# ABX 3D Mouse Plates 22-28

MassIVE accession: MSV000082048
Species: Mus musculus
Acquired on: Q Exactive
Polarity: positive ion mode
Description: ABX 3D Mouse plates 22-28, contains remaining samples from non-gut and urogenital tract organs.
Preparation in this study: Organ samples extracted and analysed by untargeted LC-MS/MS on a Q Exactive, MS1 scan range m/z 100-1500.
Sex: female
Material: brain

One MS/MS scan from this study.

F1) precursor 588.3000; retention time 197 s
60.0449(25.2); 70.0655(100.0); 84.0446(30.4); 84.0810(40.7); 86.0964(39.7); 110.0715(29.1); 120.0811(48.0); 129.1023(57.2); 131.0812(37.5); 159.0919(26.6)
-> Ion formula probably C24H42N7O10+. This spectrum alone may not be enough to confirm it.
Peaks: 159.0919: C10H11N2+; 131.0812: C5H11N2O2+; 129.1023: C6H13N2O+; 120.0811: C8H10N+; 110.0715: C5H8N3+; 86.0964: C5H12N+; 84.0810: C5H10N+; 84.0446: C4H6NO+; 70.0655: C4H8N+; 60.0449: C2H6NO+
